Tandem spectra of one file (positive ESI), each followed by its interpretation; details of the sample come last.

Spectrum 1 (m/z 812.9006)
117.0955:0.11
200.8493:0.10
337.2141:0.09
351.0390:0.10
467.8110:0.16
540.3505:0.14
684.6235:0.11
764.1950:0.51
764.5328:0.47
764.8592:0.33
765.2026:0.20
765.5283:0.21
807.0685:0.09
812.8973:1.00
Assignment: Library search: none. No formula scored well. tR 12.2 min.

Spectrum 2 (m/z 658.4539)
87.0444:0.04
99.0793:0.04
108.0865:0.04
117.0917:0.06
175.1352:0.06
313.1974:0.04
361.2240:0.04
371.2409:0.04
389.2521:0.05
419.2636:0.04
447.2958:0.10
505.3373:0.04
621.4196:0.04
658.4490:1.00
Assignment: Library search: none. No formula scored well. Small ions: 117.0917 C6H13O2+, 87.0444 C4H7O2+. tR 10.2 min.

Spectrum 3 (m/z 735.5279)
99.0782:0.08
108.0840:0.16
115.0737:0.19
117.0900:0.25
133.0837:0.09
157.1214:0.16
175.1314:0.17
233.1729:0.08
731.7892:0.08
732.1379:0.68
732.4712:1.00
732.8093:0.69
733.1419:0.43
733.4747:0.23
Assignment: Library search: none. No formula scored well. tR 9.3 min.

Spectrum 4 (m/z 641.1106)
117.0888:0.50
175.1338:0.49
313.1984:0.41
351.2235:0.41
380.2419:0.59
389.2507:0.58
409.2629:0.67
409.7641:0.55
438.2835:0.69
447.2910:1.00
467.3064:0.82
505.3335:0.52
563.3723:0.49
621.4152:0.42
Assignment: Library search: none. No formula scored well. tR 10.5 min.

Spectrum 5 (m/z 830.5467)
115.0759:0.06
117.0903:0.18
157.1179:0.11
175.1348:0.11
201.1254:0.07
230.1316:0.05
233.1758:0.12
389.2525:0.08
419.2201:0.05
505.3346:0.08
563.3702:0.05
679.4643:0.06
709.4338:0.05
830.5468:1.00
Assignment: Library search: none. No formula scored well. Small ions: 115.0759 C6H11O2+. tR 9.0 min.

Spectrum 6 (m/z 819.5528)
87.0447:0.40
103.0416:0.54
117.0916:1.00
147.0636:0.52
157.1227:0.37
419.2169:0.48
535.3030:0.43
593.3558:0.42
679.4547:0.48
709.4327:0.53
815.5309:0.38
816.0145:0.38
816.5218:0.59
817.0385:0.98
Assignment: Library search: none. No formula scored well. Small ions: 157.1227 C9H17O2+, 117.0916 C6H13O2+, 87.0447 C4H7O2+. tR 9.0 min.

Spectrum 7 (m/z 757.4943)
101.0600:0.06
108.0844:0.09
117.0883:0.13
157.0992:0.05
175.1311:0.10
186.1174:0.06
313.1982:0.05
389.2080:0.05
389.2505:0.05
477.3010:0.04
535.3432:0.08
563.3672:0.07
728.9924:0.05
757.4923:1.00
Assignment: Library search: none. No formula scored well. tR 9.0 min.

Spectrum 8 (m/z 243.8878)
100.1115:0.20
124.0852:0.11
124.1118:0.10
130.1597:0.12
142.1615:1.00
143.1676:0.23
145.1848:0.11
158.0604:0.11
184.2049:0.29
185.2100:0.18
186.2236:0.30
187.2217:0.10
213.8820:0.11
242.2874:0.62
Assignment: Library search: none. No formula scored well. tR 12.4 min.

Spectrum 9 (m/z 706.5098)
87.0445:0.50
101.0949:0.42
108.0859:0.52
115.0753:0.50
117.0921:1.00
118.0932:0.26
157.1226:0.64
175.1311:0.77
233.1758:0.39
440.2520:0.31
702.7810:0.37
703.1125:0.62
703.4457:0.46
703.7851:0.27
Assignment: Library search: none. No formula scored well. Small ions: 157.1226 C9H17O2+, 87.0445 C4H7O2+. tR 9.1 min.

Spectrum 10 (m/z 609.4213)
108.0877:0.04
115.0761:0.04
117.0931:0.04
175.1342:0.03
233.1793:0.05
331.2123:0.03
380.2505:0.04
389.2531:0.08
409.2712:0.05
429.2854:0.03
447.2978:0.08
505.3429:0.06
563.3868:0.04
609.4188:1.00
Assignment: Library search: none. No formula scored well. Small ions: 115.0761 C6H11O2+. tR 10.2 min.

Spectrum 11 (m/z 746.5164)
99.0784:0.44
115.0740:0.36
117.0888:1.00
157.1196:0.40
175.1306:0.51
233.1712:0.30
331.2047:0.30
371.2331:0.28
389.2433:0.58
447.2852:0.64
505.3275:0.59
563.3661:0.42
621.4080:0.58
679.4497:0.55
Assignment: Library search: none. No formula scored well. tR 9.3 min.

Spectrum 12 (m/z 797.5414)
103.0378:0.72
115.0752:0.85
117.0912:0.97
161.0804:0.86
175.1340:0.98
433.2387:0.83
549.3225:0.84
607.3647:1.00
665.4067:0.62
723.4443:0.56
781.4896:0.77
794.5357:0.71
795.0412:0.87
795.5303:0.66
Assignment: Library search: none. No formula scored well. Small ions: 103.0378 C4H7O3+. tR 9.0 min.

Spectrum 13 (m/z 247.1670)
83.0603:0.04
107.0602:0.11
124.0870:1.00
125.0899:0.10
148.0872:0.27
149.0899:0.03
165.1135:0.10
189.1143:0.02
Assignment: Tentative composition C12H19N6+. tR 14.0 min.
Fragment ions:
- 107.0602 C6H7N2+
- 124.0870 C6H10N3+
- 148.0872 C8H10N3+
- 165.1135 C8H13N4+

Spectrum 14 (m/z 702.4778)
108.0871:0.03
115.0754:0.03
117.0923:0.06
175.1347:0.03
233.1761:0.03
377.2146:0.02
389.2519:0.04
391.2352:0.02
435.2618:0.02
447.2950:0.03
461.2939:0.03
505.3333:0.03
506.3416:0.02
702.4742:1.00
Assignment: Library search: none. No formula scored well. tR 10.0 min.

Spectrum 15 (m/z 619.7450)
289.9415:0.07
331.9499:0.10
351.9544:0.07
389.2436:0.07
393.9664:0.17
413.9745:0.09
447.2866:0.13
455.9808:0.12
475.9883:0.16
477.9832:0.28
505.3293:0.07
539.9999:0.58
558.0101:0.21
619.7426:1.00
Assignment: Reads as inorganic or metal-containing ion. tR 9.9 min.

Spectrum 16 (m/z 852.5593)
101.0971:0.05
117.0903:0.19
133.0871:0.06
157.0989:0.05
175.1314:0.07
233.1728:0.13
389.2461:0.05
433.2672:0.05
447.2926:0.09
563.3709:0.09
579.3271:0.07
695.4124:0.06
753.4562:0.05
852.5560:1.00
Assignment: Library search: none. No formula scored well. Small ions: 101.0971 C6H13O+. tR 9.0 min.

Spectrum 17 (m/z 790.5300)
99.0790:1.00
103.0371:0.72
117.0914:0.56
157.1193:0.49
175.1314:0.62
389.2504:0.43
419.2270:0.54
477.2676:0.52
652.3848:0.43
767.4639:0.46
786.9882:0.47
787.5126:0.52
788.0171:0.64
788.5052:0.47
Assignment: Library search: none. No formula scored well. Small ions: 117.0914 C6H13O2+. tR 8.9 min.

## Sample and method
Source: Mus musculus
Instrument: maXis
Study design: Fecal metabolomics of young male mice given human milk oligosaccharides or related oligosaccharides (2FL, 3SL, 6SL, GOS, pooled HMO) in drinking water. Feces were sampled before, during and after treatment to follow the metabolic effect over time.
Time: day after treatment: d17
Treatment stage: Post-treatment
Method: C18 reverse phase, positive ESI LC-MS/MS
Treatment: drinking water only (control)
Material: feces
MassIVE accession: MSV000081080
